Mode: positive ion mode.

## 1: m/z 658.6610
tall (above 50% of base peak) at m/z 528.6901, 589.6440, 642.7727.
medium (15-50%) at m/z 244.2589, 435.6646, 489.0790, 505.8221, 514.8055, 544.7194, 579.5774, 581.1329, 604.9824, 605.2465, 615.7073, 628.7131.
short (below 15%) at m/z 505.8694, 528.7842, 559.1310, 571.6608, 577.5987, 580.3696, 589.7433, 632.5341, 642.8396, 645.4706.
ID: Likely inorganic or metal-containing ion. Elutes at 43 s.

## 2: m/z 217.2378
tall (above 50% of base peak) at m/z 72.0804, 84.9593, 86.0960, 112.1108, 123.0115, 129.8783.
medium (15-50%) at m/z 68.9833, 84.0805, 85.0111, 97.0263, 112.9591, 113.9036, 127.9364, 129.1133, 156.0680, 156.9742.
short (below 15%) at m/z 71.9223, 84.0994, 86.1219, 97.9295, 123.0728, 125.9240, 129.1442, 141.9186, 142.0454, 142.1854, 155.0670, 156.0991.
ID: Low-mass fragments fit 86.0960 C5H12N+, 72.0804 C4H10N+. Often a marker: 86.0960 (leucine or isoleucine immonium); isomers are possible. Elutes at 54 s.

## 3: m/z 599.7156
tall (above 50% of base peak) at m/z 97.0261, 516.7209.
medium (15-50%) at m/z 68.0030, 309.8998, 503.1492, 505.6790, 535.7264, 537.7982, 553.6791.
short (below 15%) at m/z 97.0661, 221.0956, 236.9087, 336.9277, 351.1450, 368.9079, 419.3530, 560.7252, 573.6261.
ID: Likely inorganic or metal-containing ion. Elutes at 35 s.

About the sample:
Species: Homo sapiens
Acquired on: 6540 Q-TOF LC/MS
Study design: Human MAIT cells from healthy donors were stimulated for 16 h with cytokines (IL-12/IL-18), anti-CD3/CD28 antibodies or both, and compared with unstimulated cells. The study asks how TCR-dependent and TCR-independent stimulation change the intracellular metabolome.
Sample: time: 16 h; treatment: anti-CD3/CD28 antibodies; material: MAIT cells (CD161+ TCR Va7.2+), intracellular extract
Study: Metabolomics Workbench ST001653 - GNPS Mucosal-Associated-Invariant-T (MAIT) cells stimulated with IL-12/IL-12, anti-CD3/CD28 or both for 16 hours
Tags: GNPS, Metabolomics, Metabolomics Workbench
